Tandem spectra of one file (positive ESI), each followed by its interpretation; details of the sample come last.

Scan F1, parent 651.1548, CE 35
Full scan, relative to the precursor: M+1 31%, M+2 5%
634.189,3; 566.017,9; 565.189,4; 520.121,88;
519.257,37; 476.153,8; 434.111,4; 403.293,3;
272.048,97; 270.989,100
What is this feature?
Composition C29H31O17+; not identified further. This scan alone may not settle the call. It comes off at 67.8 min.

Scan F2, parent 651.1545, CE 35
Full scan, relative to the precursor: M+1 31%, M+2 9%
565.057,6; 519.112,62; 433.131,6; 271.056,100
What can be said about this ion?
Neutral losses: C5H8O4 to 519.112. Ion C29H31O17+, likely [M+H]+ of C29H30O17; structure open. It comes off at 68.2 min.

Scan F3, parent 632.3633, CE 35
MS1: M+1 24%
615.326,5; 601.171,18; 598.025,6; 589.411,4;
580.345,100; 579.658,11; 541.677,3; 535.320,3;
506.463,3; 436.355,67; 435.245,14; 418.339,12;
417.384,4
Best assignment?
No confident formula. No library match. It comes off at 69.6 min.

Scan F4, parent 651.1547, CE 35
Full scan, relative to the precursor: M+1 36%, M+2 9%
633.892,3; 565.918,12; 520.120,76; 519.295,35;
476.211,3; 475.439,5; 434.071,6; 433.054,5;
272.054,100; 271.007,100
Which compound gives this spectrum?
Composition C29H31O17+; not identified further. This scan alone may not settle the call. It comes off at 68.3 min.

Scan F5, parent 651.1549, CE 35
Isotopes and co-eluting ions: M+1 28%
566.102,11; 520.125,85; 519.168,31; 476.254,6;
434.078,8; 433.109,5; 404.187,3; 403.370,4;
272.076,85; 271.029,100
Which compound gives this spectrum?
Composition C29H31O17+; not identified further. This scan alone may not settle the call. It comes off at 68.3 min.

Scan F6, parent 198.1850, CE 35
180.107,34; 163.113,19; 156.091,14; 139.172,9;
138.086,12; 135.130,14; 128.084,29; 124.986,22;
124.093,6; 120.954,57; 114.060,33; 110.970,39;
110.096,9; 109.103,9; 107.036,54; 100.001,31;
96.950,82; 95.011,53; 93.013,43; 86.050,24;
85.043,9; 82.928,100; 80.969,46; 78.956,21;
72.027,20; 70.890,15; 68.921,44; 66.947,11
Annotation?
Tentative composition C12H24NO+. Some main peaks are unassigned, so the spectrum may be mixed. It comes off at 67.8 min.

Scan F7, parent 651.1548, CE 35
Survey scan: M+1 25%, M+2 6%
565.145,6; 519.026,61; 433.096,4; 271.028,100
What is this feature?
Composition C29H31O17+; not identified further. This scan alone may not settle the call. It comes off at 67.8 min.

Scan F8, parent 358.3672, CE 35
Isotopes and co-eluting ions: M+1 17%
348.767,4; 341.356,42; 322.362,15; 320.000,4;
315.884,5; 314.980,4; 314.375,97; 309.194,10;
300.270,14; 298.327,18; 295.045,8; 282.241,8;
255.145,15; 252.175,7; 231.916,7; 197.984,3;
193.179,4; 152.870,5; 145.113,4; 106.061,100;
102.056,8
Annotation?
Composition C22H48NO2+; not identified further. This scan alone may not settle the call. Some main peaks are unassigned, so the spectrum may be mixed. It comes off at 69.6 min.

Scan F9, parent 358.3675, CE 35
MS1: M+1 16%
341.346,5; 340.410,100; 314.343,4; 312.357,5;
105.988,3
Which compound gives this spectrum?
Tentative composition C22H48NO2+. Some main peaks are unassigned, so the spectrum may be mixed. It comes off at 69.0 min.

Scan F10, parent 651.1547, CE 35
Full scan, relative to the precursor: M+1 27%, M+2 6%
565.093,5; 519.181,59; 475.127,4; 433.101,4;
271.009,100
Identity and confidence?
Candidate ion formulas, none certain: C23H32N4O16P+ 0.15. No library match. It comes off at 69.1 min.

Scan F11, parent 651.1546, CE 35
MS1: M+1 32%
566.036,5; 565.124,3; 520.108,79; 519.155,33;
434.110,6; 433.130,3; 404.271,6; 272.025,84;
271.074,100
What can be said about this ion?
Composition C29H31O17+; not identified further. This scan alone may not settle the call. It comes off at 67.9 min.

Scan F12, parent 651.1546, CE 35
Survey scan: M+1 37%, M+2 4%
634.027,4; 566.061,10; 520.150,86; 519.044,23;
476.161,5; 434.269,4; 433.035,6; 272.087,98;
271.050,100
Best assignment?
Composition C29H31O17+; not identified further. This scan alone may not settle the call. Some main peaks are unassigned, so the spectrum may be mixed. It comes off at 68.2 min.

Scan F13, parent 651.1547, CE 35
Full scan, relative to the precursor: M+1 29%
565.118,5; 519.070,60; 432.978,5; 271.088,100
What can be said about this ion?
Candidate ion formulas, none certain: C21H37N2O17P2+ 0.10. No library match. It comes off at 69.6 min.

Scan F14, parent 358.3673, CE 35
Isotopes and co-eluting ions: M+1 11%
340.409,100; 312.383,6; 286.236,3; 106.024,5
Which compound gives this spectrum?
Tentative composition C22H48NO2+. Some main peaks are unassigned, so the spectrum may be mixed. It comes off at 68.3 min.

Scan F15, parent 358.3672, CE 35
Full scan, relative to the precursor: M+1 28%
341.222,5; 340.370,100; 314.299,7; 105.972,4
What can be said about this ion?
Tentative composition C22H48NO2+. This scan alone may not settle the call. Some main peaks are unassigned, so the spectrum may be mixed. It comes off at 69.0 min.

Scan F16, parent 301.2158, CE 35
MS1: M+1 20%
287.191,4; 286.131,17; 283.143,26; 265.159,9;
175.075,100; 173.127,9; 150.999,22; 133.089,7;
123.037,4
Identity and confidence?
Tentative composition C20H29O2+. It comes off at 69.3 min.

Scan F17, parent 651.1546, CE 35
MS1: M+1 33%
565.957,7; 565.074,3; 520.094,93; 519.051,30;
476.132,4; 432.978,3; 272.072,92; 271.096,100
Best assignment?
Composition C29H31O17+; not identified further. This scan alone may not settle the call. It comes off at 67.8 min.

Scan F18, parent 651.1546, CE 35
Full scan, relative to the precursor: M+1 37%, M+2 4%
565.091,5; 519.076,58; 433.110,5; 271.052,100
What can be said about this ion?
Composition C29H31O17+; not identified further. This scan alone may not settle the call. It comes off at 68.2 min.

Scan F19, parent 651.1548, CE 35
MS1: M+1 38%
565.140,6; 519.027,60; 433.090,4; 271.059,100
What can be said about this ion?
Composition C29H31O17+; not identified further. This scan alone may not settle the call. It comes off at 67.7 min.

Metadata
Listed for the study as a whole: Petroselinum crispum, blank sample
Mass spectrometer: LTQ-FT (Thermo Fisher Scientific)
Sample metadata: treatment: greenhouse grown, 15N labeled; organism: Petroselinum crispum; cultivar: Paramount
Dataset: LC-MS analysis of parsley
